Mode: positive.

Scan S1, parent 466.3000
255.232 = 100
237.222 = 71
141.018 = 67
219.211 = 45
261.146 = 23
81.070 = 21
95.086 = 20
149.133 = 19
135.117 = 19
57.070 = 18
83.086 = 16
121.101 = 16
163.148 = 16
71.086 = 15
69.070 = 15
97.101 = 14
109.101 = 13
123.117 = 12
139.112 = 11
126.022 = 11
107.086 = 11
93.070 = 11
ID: Likely formula C22H40O9 ([M+NH4]+, ion C22H44NO9+). Confidence 0.77. Observed at 272 s.

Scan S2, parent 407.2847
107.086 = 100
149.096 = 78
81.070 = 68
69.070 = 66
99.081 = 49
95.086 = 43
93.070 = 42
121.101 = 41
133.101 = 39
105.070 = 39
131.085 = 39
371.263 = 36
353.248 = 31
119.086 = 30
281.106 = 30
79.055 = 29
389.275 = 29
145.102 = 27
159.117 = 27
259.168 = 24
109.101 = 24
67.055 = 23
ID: Mass differences fit H2O to 389.275, 2 H2O to 371.263. By mass alone: 107.086 C8H11+, 81.070 C6H9+, 69.070 C5H9+. Observed at 274 s.

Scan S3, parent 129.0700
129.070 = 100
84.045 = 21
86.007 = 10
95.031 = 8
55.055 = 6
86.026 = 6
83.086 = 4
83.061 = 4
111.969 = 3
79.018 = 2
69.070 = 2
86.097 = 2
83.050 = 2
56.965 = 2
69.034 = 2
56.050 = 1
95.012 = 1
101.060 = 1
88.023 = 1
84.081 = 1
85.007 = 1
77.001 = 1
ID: Best ion formula, uncertain: C10H9+. Observed at 275 s.

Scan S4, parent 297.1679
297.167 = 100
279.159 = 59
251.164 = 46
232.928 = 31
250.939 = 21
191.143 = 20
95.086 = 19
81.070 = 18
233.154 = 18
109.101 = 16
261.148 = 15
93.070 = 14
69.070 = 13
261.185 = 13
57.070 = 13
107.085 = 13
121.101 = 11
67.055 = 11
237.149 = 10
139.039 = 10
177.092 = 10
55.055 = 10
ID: Mass differences fit 2 H2O to 261.148. By mass alone: 109.101 C8H13+, 95.086 C7H11+, 81.070 C6H9+. Observed at 277 s.

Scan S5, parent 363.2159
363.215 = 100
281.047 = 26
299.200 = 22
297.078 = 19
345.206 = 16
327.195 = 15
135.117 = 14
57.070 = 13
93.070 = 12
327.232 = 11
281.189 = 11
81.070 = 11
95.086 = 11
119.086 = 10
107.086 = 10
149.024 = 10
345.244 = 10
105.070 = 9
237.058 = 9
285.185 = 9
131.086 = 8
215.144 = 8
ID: Likely formula C21H30O5 ([M+H]+, ion C21H31O5+). This scan alone may not settle the call. Confidence 0.71. Observed at 274 s.

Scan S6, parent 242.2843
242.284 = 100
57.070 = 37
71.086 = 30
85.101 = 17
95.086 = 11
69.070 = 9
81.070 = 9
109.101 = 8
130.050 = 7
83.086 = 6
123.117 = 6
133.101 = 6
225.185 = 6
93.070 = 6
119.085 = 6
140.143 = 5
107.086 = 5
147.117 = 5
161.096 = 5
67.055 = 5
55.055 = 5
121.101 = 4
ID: Fragments: 85.101 C6H13+, 71.086 C5H11+, 69.070 C5H9+, 57.070 C4H9+. The ion is C16H36N+. Observed at 269 s.

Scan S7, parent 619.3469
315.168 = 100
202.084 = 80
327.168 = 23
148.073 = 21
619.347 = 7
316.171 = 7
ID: Fragment formulas: 202.084 C10H13NNaO2+, 148.073 C7H11NNaO+. Likely Stercobilinogen, CCC1C(=O)NC(Cc2[nH]c(Cc3[nH]c(CC4NC(=O)C(C)C4CC)c(C)c3CCC(=O)O)c(CCC(=O)O)c2C)C1C (C33H48N4O6, [M+Na]+). Confidence 0.77. Observed at 270 s.
Structure candidates for C33H48N4O6 [M+Na]+, most likely first: Stercobilinogen, CCC1C(=O)NC(Cc2[nH]c(Cc3[nH]c(CC4NC(=O)C(C)C4CC)c(C)c3CCC(=O)O)c(CCC(=O)O)c2C)C1C (0.77) | none of these (0.23)

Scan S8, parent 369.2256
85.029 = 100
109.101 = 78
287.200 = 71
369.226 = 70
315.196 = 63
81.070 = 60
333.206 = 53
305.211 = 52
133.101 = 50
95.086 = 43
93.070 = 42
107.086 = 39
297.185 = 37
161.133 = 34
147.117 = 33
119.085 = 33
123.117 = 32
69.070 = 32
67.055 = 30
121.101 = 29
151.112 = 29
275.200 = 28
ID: Best ion formula, uncertain: C20H33O6+. This ion alone may not settle the call. Confidence 0.81. Observed at 274 s.

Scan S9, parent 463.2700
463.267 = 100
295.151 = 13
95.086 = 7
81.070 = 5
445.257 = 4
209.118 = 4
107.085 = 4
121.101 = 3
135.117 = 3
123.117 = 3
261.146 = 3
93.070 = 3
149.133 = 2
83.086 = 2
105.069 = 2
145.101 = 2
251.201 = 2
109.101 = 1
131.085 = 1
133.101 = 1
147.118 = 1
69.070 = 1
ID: By mass alone: 107.085 C8H11+, 95.086 C7H11+, 81.070 C6H9+. Observed at 275 s.

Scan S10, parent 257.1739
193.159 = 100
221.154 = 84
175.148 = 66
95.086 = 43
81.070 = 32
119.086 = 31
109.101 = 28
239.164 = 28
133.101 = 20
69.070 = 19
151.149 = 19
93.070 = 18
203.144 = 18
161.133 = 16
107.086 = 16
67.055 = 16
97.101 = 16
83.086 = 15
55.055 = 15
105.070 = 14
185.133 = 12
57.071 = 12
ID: Likely formula C14H24O4 ([M+H]+, ion C14H25O4+). Likely class: Fatty Acyls. Confidence 0.94. Observed at 269 s.

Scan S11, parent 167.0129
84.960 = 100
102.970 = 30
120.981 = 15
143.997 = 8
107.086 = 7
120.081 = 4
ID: Reads as inorganic or metal-containing ion. Confidence 0.80. Observed at 271 s.

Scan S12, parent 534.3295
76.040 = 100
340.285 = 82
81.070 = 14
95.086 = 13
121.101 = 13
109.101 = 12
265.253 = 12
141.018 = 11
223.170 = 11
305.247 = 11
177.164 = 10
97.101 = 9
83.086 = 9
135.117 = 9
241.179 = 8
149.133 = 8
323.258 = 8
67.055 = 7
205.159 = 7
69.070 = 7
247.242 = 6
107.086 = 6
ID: Likely formula C26H47NO10 ([M+H]+, ion C26H48NO10+). Likely class: Carboxylic acids and derivatives. Confidence 0.87. Observed at 276 s.
Structure candidates for C26H47NO10 [M+H]+, most likely first: CCCCCCC(CCCCCCCCCCC(=O)NCC(=O)O)OC1OC(C(=O)O)C(O)C(O)C1O (in silico) (0.13) | none of these (0.87)

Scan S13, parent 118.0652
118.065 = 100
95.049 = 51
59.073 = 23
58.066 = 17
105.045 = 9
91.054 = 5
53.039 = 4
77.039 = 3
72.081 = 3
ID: The ion is C8H8N+. Observed at 270 s.

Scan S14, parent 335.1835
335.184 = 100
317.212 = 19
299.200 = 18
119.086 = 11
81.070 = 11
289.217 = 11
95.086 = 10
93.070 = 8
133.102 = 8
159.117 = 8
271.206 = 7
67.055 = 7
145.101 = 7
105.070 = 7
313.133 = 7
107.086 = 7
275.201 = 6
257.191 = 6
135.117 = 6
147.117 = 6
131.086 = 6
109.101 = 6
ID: Likely formula C17H28O5 ([M+Na]+, ion C17H28NaO5+). This scan alone may not settle the call. Confidence 0.84. Observed at 271 s.

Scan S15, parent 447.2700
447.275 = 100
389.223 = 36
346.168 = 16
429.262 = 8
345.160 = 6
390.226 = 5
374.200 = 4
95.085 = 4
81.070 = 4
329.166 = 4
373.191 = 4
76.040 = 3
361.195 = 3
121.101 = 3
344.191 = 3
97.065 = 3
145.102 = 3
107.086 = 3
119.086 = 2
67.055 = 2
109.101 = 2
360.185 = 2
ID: Best ion formula, uncertain: C24H40NaO6+. This ion alone may not settle the call. Observed at 274 s.

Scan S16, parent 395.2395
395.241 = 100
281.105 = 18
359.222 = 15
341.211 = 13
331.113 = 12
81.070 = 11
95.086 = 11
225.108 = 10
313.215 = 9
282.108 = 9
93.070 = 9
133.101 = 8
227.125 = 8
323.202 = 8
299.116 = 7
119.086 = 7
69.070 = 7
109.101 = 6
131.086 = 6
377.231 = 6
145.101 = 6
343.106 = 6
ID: Best ion formula, uncertain: C20H36NaO6+. Confidence 0.55. Observed at 277 s.

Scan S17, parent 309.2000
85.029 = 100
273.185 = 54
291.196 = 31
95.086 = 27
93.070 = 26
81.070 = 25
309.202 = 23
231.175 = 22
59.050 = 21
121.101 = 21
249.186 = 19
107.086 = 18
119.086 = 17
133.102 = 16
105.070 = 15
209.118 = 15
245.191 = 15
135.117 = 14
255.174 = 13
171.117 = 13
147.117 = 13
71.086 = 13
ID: By mass alone: 95.086 C7H11+, 93.070 C7H9+, 85.029 C4H5O2+. Observed at 278 s.

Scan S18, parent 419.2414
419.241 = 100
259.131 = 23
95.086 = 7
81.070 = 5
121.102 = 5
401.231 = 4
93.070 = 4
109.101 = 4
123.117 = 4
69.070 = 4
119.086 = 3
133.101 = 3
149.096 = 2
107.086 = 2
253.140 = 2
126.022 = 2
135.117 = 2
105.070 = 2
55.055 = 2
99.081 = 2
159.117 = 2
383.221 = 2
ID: Best ion formula, uncertain: C22H36NaO6+. This scan alone may not settle the call. Confidence 0.77. Observed at 272 s.

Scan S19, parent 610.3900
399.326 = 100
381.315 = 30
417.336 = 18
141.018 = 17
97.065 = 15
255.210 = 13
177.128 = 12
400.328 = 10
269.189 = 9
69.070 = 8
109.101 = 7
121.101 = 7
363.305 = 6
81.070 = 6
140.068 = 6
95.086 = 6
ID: Ranked ion formulas (unconfirmed): C33H57NO7P+ (score 0.14, explains 96%). By mass alone: 121.101 C9H13+, 109.101 C8H13+, 69.070 C5H9+. Observed at 269 s.

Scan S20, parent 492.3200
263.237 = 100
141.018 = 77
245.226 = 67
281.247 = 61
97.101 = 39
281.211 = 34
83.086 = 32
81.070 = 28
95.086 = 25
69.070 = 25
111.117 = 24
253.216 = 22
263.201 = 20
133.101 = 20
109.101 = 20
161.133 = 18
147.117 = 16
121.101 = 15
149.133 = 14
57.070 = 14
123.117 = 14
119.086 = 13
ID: Likely formula C24H42O9 ([M+NH4]+, ion C24H46NO9+). This scan alone may not settle the call. Confidence 0.82. Observed at 273 s.
Structure candidates for C24H42O9 [M+NH4]+, most likely first: CCCCCCC(CC=CCCCCCCCC(=O)O)OC1OC(C(=O)O)C(O)C(O)C1O (in silico) (0.07) | CCCCCCCCC=CC(CCCCCCC(=O)O)OC1OC(C(=O)O)C(O)C(O)C1O (in silico) (0.03) | none of these (0.90)

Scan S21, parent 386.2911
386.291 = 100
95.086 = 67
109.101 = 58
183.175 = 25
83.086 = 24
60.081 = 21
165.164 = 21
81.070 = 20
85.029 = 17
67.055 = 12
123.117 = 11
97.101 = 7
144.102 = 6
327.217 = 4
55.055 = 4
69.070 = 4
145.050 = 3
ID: Fragment formulas: 183.175 C12H23O+, 109.101 C8H13+, 95.086 C7H11+. Likely formula C21H39NO5 ([M+H]+, ion C21H40NO5+). Confidence 0.84. Observed at 271 s.

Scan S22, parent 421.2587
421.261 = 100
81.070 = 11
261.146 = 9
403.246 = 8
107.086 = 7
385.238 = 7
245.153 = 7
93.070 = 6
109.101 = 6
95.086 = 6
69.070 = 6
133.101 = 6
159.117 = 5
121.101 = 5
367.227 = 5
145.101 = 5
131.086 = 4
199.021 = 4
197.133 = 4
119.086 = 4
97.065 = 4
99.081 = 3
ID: Fragment formulas: 385.238 C24H33O4+, 107.086 C8H11+, 81.070 C6H9+. Best ion formula, uncertain: C24H37O6+. Confidence 0.76. Observed at 268 s.

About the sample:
Species: Homo sapiens
MS platform: Q Exactive
Study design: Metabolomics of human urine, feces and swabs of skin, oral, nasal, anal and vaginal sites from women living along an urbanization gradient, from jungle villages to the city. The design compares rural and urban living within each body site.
Sample: extract: methanol; material: urine; method: C18 positive ESI, Q Exactive; clinical group: healthy
Study: Amerindians UrbanizationGradient
Accession: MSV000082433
